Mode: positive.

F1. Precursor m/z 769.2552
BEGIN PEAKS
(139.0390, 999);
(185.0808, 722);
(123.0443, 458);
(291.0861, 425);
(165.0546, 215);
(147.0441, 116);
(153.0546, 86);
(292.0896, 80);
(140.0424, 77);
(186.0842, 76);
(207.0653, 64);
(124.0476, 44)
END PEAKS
Tentative composition C35H45O19+. (p = 0.67). Eluted at 1.8 min.
Peaks:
  123.0443: C7H7O2+
  139.0390: C7H7O3+
  147.0441: C9H7O2+
  153.0546: C8H9O3+
  165.0546: C9H9O3+
  185.0808: C9H13O4+
  207.0653: C11H11O4+
  291.0861: C15H15O6+

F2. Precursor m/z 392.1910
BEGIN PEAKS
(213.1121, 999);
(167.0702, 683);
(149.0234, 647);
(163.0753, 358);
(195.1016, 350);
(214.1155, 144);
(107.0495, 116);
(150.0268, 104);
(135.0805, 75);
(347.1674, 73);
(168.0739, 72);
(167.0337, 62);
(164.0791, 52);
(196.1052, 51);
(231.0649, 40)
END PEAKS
[M+NH4]+ of C17H26O9; a weak lead is Dihydrosyringin, COc1cc(CCCO)cc(OC)c1OC1OC(CO)C(O)C(O)C1O or something close to it. Class: Organooxygen compounds. (p = 0.62). Eluted at 1.8 min.
Possible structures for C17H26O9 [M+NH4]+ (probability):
  Dihydrosyringin, COc1cc(CCCO)cc(OC)c1OC1OC(CO)C(O)C(O)C1O (62%)
  none of these (38%)
Peaks:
  107.0495: C7H7O+
  135.0805: C9H11O+
  149.0234: C8H5O3+
  163.0753: C10H11O2+
  167.0337: C8H7O4+
  167.0702: C9H11O3+
  195.1016: C11H15O3+
  213.1121: C11H17O4+

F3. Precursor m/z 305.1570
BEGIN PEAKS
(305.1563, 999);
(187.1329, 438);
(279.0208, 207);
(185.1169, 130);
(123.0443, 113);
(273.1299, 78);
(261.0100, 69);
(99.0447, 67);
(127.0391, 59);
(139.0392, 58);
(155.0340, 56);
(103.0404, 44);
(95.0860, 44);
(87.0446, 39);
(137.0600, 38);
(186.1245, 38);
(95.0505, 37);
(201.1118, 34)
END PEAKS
Tentatively Hexaethylene glycol, OCCOCCOCCOCCOCCOCCO (C12H26O7, [M+Na]+). Another ion of the same compound would help confirm this. (p = 0.58). Eluted at 1.8 min.
Peaks:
  87.0446: C4H7O2+
  95.0860: C7H11+
  99.0447: C5H7O2+
  123.0443: C7H7O2+
  127.0391: C6H7O3+
  137.0600: C8H9O2+
  139.0392: C7H7O3+
  185.1169: C10H17O3+
  187.1329: C10H19O3+
  201.1118: C10H17O4+
  305.1563: precursor

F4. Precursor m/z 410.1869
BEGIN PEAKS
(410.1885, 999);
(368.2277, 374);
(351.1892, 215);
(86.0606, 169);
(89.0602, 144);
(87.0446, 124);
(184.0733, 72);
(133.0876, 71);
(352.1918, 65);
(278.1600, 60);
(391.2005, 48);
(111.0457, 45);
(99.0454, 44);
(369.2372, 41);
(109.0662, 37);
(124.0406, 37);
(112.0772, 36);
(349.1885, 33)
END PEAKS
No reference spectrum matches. No confident formula. By mass alone: 89.0602 C4H9O2+, 87.0446 C4H7O2+, 86.0606 C4H8NO+. Commonly read as 89.0602 (polyethylene glycol unit), though other structures fit. Eluted at 2.1 min.

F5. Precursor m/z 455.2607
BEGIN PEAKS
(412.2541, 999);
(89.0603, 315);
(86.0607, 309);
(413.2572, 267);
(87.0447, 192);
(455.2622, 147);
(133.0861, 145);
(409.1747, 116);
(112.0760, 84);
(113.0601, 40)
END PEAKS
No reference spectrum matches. No confident formula. By mass alone: 112.0760 C6H10NO+, 89.0603 C4H9O2+, 87.0447 C4H7O2+, 86.0607 C4H8NO+. Commonly read as 89.0603 (polyethylene glycol unit), though other structures fit. Eluted at 2.0 min.

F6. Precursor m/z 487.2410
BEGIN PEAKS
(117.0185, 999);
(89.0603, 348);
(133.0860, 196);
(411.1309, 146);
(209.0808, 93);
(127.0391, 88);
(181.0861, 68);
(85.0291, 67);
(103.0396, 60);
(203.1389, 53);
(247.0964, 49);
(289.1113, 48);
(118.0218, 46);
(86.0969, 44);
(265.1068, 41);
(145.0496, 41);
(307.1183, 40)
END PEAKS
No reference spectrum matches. No confident formula. By mass alone: 127.0391 C6H7O3+, 117.0185 C4H5O4+, 103.0396 C4H7O3+, 89.0603 C4H9O2+, 85.0291 C4H5O2+. Commonly read as 89.0603 (polyethylene glycol unit), though other structures fit. Eluted at 2.0 min.

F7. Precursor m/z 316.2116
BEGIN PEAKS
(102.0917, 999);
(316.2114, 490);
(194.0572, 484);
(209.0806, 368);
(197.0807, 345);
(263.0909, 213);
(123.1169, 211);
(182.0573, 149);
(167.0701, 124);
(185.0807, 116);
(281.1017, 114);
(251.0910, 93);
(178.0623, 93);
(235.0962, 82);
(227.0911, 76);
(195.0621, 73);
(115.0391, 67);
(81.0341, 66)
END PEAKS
Composition C16H30NO5+; not identified further. This scan alone may not settle the call. Eluted at 1.9 min.

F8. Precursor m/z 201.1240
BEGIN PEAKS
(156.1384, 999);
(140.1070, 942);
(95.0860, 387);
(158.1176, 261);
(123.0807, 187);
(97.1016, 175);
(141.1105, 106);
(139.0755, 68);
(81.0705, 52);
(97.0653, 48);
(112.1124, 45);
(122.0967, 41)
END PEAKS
Tentative composition C9H17N2O3+. The call may need more than this one scan. (p = 0.75). Eluted at 1.8 min.
Peaks:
  81.0705: C6H9+
  95.0860: C7H11+
  97.0653: C6H9O+
  97.1016: C7H13+
  112.1124: C7H14N+
  122.0967: C8H12N+
  123.0807: C8H11O+
  139.0755: C8H11O2+
  140.1070: C8H14NO+
  158.1176: C8H16NO2+

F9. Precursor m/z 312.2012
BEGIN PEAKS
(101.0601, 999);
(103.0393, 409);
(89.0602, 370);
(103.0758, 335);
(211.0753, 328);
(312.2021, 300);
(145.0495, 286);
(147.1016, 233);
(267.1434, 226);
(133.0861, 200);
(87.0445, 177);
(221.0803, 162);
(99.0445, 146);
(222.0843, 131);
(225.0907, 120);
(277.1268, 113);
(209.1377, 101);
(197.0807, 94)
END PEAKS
Ion C13H30NO7+, likely [M+NH4]+ of C13H26O7; structure open. This scan alone may not settle the call. (p = 0.75). Eluted at 1.8 min.
Peaks:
  87.0445: C4H7O2+
  89.0602: C4H9O2+
  99.0445: C5H7O2+
  101.0601: C5H9O2+
  103.0393: C4H7O3+
  103.0758: C5H11O2+
  145.0495: C6H9O4+
  147.1016: C7H15O3+
  267.1434: C11H23O7+
  312.2021: precursor

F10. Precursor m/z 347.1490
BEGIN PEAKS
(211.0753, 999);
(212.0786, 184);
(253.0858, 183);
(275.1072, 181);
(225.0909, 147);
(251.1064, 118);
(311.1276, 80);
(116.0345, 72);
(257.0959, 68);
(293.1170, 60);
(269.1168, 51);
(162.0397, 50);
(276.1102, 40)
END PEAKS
[M+H]+ of C19H22O6; a weak lead is Oc1ccc2cc1-c1cc(ccc1O)CC(O)C(O)CC(O)C(O)C2 or something close to it. (p = 0.51). Eluted at 2.0 min.
Possible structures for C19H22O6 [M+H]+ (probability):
  Oc1ccc2cc1-c1cc(ccc1O)CC(O)C(O)CC(O)C(O)C2 (35%)
  Oc1ccc2cc1-c1cc(ccc1O)CC(O)C(O)C(O)CC(O)C2 (11%)
  none of these (54%)
Peaks:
  211.0753: C14H11O2+
  225.0909: C15H13O2+
  251.1064: C17H15O2+
  253.0858: C16H13O3+
  257.0959: C19H13O+
  269.1168: C17H17O3+
  275.1072: C19H15O2+
  293.1170: C19H17O3+
  311.1276: C19H19O4+

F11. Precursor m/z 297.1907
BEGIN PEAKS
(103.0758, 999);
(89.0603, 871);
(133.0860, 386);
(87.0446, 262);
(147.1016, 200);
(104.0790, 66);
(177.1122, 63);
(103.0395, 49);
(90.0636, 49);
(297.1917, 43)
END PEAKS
[M+H]+ of C13H28O7, probably hexaethylene glycol monomethyl ether, COCCOCCOCCOCCOCCOCCO. Class: Organooxygen compounds. (p = 0.76). Eluted at 2.0 min.
Possible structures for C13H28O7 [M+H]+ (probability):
  hexaethylene glycol monomethyl ether, COCCOCCOCCOCCOCCOCCO (76%)
  none of these (24%)
Peaks:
  87.0446: C4H7O2+
  89.0603: C4H9O2+
  103.0395: C4H7O3+
  103.0758: C5H11O2+ (piece *CCOCCOC)
  147.1016: C7H15O3+ (piece *CCOCCOCCOC)
  297.1917: precursor

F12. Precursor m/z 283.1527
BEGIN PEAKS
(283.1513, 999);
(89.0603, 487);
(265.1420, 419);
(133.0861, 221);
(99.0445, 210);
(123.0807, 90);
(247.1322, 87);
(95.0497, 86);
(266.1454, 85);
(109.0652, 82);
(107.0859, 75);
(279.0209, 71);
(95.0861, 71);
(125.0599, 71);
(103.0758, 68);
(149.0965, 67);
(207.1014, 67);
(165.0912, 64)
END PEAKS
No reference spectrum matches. No confident formula. Losses from the precursor: H2O to 265.1420, 2 H2O to 247.1322. By mass alone: 149.0965 C10H13O+, 125.0599 C7H9O2+, 123.0807 C8H11O+, 109.0652 C7H9O+, 107.0859 C8H11+, 103.0758 C5H11O2+, 99.0445 C5H7O2+, 95.0861 C7H11+, 95.0497 C6H7O+, 89.0603 C4H9O2+. Commonly read as 89.0603 (polyethylene glycol unit), though other structures fit. Eluted at 2.0 min.

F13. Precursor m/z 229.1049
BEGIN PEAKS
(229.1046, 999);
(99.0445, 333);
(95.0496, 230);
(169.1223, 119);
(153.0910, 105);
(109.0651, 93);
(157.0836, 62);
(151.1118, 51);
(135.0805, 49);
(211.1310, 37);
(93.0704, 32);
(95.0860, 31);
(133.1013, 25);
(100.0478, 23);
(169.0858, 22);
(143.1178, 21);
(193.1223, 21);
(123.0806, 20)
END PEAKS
Tentative composition C9H18NaO5+. The call may need more than this one scan. (p = 0.68). Eluted at 2.0 min.
Peaks:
  93.0704: C7H9+
  95.0496: C6H7O+
  95.0860: C7H11+
  99.0445: C5H7O2+
  109.0651: C7H9O+
  123.0806: C8H11O+
  135.0805: C9H11O+
  153.0910: C9H13O2+
  157.0836: C6H14NaO3+
  169.0858: C9H13O3+
  229.1046: precursor

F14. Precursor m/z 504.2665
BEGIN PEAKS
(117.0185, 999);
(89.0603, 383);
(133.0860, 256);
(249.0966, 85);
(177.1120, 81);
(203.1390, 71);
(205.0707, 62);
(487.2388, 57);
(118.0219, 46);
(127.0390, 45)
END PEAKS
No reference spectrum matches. Formula candidates: C20H42NO13+ (83% of fragment height). By mass alone: 117.0185 C4H5O4+, 89.0603 C4H9O2+. Commonly read as 89.0603 (polyethylene glycol unit), though other structures fit. Eluted at 2.0 min.

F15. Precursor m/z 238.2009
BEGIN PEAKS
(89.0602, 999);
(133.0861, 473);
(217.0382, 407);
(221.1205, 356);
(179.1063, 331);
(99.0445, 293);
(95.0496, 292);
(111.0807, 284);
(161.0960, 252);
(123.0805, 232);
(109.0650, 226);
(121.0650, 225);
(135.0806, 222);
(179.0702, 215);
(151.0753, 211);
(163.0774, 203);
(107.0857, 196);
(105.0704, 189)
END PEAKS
Tentative composition C11H28NO4+. This scan alone may not settle the call. Some main peaks are unassigned, so the spectrum may be mixed. Eluted at 1.8 min.

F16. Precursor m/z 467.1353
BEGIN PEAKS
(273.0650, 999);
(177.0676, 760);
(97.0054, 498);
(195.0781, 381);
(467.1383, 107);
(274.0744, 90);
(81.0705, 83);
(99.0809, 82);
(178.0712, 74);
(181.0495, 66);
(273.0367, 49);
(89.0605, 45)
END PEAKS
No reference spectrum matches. No confident formula. By mass alone: 99.0809 C6H11O+, 81.0705 C6H9+. Eluted at 2.0 min.

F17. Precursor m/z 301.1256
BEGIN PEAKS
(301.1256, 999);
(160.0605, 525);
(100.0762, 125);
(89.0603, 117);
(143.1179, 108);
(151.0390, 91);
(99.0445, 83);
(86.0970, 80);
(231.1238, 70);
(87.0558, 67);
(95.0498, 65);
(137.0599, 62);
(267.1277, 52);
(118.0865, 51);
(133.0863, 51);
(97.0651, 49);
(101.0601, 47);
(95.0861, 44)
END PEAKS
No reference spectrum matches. No confident formula. By mass alone: 143.1179 C7H15N2O+, 118.0865 C5H12NO2+, 101.0601 C5H9O2+, 100.0762 C5H10NO+, 99.0445 C5H7O2+, 97.0651 C6H9O+, 95.0861 C7H11+, 95.0498 C6H7O+, 89.0603 C4H9O2+, 87.0558 C3H7N2O+, 86.0970 C5H12N+. Commonly read as 89.0603 (polyethylene glycol unit), 86.0970 (leucine or isoleucine immonium), though other structures fit. Eluted at 2.0 min.

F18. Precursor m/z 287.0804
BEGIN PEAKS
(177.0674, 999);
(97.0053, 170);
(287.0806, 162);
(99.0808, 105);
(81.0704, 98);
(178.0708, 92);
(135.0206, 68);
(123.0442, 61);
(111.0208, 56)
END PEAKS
[M+H]+ of C9H20O6P2, probably CCC1(COP(C)(=O)OC)COP(C)(=O)OC1. (p = 0.77). Eluted at 1.8 min.
Possible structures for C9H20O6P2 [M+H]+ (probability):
  CCC1(COP(C)(=O)OC)COP(C)(=O)OC1 (77%)
  none of these (23%)
Peaks:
  81.0704: C6H9+
  97.0053: CH6O3P+
  99.0808: C6H11O+
  111.0208: C2H8O3P+
  123.0442: C7H7O2+
  135.0206: C4H8O3P+
  177.0674: C7H14O3P+ (piece *CC1(CC)COP(C)(=O)OC1)
  287.0806: precursor

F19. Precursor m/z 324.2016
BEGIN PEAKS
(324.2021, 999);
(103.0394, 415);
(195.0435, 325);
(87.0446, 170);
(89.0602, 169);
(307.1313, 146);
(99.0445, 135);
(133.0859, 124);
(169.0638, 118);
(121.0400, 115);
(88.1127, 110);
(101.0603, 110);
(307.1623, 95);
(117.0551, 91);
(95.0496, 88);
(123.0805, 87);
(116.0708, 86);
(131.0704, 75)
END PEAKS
Tentative composition C14H30NO7+. Another ion of the same compound would help confirm this. Eluted at 2.0 min.

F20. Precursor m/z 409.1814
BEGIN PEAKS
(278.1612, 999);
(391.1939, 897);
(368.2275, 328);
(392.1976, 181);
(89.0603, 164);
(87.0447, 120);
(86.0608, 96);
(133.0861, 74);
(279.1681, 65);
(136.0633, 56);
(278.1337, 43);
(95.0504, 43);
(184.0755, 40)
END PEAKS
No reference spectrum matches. No confident formula. By mass alone: 89.0603 C4H9O2+, 87.0447 C4H7O2+, 86.0608 C4H8NO+. Commonly read as 89.0603 (polyethylene glycol unit), though other structures fit. Eluted at 2.0 min.

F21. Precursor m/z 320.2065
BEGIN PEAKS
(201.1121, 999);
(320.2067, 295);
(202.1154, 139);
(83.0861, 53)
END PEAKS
Tentative composition C15H30NO6+. Another ion of the same compound would help confirm this. (p = 0.70). Eluted at 1.9 min.
Peaks:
  83.0861: C6H11+
  201.1121: C10H17O4+
  320.2067: precursor

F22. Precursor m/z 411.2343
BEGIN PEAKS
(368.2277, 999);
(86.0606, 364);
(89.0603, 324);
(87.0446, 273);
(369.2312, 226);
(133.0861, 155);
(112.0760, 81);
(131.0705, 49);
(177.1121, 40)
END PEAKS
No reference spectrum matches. Formula candidates: C17H35N2O9+ (66% of fragment height). By mass alone: 112.0760 C6H10NO+, 89.0603 C4H9O2+, 87.0446 C4H7O2+, 86.0606 C4H8NO+. Commonly read as 89.0603 (polyethylene glycol unit), though other structures fit. Eluted at 1.9 min.

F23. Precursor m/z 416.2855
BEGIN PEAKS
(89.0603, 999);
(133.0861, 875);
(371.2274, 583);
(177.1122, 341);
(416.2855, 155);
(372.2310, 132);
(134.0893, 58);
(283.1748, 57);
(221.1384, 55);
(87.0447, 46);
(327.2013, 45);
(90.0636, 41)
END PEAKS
Ion C18H42NO9+, likely [M+NH4]+ of C18H38O9; structure open. Class: Organooxygen compounds. (p = 0.84). Eluted at 2.0 min.
Possible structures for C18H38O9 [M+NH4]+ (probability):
  3,6,9,12,15,18,21,24-octaoxahexacosan-1-ol, CCOCCOCCOCCOCCOCCOCCOCCOCCO (41%)
  none of these (59%)
Peaks:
  87.0447: C4H7O2+
  89.0603: C4H9O2+
  221.1384: C10H21O5+
  283.1748: C12H27O7+
  327.2013: C14H31O8+
  371.2274: C16H35O9+
  416.2855: precursor

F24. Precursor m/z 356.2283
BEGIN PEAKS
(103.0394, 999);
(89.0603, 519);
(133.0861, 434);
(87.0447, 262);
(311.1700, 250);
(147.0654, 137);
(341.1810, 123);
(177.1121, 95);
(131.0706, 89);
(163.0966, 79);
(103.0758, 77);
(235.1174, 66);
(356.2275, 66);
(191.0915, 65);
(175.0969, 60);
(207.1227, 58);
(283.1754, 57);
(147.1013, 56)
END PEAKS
Ion C15H34NO8+, likely [M+NH4]+ of C15H30O8; structure open. (p = 0.80). Eluted at 2.0 min.
Peaks:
  87.0447: C4H7O2+
  89.0603: C4H9O2+
  103.0394: C4H7O3+
  103.0758: C5H11O2+
  131.0706: C6H11O3+
  147.0654: C6H11O4+
  147.1013: C7H15O3+
  163.0966: C7H15O4+
  175.0969: C8H15O4+
  191.0915: C8H15O5+
  207.1227: C9H19O5+
  283.1754: C12H27O7+
  311.1700: C13H27O8+
  356.2275: precursor

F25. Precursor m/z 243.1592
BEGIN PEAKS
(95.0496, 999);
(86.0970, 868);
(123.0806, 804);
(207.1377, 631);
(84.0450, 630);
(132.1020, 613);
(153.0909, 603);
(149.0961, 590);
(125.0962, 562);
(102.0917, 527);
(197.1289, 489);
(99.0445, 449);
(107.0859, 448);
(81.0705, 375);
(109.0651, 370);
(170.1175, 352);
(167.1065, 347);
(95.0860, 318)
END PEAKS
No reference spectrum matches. No confident formula. Losses from the precursor: 2 H2O to 207.1377. By mass alone: 125.0962 C8H13O+, 123.0806 C8H11O+, 109.0651 C7H9O+, 107.0859 C8H11+, 99.0445 C5H7O2+, 95.0860 C7H11+, 95.0496 C6H7O+, 86.0970 C5H12N+, 81.0705 C6H9+. Commonly read as 86.0970 (leucine or isoleucine immonium), though other structures fit. Eluted at 2.0 min.

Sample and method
Species: Homo sapiens
Instrument: Q Exactive
Preparation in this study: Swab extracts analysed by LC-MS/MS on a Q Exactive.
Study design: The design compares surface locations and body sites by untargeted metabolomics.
Material: skin swab
Area: left
Title: MS Human habitat Group 3
